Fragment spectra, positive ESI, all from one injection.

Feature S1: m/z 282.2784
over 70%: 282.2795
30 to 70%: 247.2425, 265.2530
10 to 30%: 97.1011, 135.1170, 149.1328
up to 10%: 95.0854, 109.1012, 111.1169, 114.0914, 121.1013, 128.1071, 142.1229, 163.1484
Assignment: A weak lead: FA 18:1 amide, C18H35NO, [M+H]+. Estimated probability 0.61. Observed at 2631 s.
Fragment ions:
- 282.2795 = precursor
- 265.2530 = C18H33O+ (NH3 lost)
- 247.2425 = C18H31+ (H2O + NH3 lost)
- 149.1328 = C11H17+
- 142.1229 = C8H16NO+
- 135.1170 = C10H15+
- 128.1071 = C7H14NO+
- 121.1013 = C9H13+
- 114.0914 = C6H12NO+
- 111.1169 = C8H15+
- 109.1012 = C8H13+
- 97.1011 = C7H13+
- 95.0854 = C7H11+

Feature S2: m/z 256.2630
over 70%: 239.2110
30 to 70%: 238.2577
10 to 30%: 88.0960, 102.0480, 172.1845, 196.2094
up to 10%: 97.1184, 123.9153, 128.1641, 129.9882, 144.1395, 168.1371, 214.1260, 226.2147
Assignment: Tentative composition C16H34NO+. Some main peaks are unassigned, so the spectrum may be mixed. Observed at 2634 s.

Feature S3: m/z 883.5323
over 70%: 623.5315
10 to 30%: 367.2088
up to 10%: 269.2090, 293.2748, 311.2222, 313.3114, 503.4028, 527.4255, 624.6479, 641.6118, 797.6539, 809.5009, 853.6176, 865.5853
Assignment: Likely the lipid PI 38:6 (C47H79O13P, [M+H]+). This scan alone may not settle the call. Estimated probability 0.90. Observed at 2636 s.
Fragment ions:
- 313.3114 = C20H41O2+
- 311.2222 = C18H31O4+

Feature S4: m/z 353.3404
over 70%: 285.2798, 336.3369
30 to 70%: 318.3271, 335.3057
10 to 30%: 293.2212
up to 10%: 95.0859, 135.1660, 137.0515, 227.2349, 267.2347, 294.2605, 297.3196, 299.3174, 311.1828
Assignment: Tentative composition C23H45O2+. Observed at 2638 s.

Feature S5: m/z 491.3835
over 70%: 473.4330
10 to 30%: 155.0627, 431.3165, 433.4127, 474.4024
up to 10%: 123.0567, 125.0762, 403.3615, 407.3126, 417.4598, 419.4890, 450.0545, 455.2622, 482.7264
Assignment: Tentative composition C29H51N2O4+. This scan alone may not settle the call. Observed at 2642 s.

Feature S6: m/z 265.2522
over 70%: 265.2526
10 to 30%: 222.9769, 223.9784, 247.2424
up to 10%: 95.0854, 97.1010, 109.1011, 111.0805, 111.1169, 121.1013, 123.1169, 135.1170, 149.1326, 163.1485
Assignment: The ion is C18H33O+. Estimated probability 1.00. Observed at 2645 s.
Fragment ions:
- 265.2526 = precursor
- 247.2424 = C18H31+ (H2O lost)
- 163.1485 = C12H19+
- 149.1326 = C11H17+
- 135.1170 = C10H15+
- 123.1169 = C9H15+
- 121.1013 = C9H13+
- 111.1169 = C8H15+
- 111.0805 = C7H11O+
- 109.1011 = C8H13+
- 97.1010 = C7H13+
- 95.0854 = C7H11+

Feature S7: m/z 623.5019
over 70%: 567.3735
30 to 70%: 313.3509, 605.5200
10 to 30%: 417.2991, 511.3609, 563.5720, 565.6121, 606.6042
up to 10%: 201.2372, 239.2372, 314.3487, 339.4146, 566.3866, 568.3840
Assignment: Tentative composition C41H67O4+. Some main peaks are unassigned, so the spectrum may be mixed. Observed at 2652 s.

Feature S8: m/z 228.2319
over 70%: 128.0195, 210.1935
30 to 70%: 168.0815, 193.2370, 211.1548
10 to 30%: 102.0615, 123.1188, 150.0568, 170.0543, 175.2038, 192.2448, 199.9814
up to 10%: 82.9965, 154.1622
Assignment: Tentative composition C14H30NO+. This scan alone may not settle the call. Some main peaks are unassigned, so the spectrum may be mixed. Observed at 2660 s.

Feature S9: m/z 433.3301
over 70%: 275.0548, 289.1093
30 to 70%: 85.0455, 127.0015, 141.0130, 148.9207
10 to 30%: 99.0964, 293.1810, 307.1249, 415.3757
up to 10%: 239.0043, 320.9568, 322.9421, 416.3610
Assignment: Tentative composition C27H45O4+. This scan alone may not settle the call. Some main peaks are unassigned, so the spectrum may be mixed. Observed at 2667 s.

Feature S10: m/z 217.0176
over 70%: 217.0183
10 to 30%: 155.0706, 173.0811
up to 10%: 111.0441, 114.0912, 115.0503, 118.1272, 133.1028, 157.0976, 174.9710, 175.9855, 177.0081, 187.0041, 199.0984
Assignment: Low-mass fragments fit 111.0441 C6H7O2+. No confident formula. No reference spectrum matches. Observed at 2670 s.

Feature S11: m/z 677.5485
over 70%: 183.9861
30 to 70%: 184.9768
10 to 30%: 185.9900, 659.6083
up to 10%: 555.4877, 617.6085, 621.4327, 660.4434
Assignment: Reads as inorganic or metal-containing ion. This scan alone may not settle the call. Estimated probability 0.78. Observed at 2674 s.

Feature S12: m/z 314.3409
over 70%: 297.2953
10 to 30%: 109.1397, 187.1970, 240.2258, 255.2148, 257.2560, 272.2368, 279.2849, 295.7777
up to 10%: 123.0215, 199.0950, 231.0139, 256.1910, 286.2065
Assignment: Tentative composition C20H44NO+. This scan alone may not settle the call. Observed at 2679 s.

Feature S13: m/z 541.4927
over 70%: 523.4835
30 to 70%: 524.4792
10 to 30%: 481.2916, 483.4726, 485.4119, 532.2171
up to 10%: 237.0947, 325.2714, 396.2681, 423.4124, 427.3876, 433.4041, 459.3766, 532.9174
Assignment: Tentative composition C32H65N2O4+. Observed at 2694 s.

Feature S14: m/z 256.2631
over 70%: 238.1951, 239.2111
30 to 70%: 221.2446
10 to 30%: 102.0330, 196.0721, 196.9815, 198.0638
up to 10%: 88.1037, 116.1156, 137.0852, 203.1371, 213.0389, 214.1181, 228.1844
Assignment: Tentative composition C16H34NO+. This scan alone may not settle the call. Some main peaks are unassigned, so the spectrum may be mixed. Observed at 2703 s.

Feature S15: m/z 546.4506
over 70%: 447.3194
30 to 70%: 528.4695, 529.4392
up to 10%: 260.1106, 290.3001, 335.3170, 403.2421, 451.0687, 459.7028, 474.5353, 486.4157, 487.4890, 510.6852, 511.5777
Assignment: Tentative composition C34H60NO4+. This scan alone may not settle the call. Some main peaks are unassigned, so the spectrum may be mixed. Observed at 2706 s.

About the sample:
Organism or sample type: Homo sapiens
Instrument: LTQ Orbitrap Velos
Material: Calu-3 2B4 cells
Method: lipidomics, positive mode
Time: 12 hours
Treatment: mock infection
Data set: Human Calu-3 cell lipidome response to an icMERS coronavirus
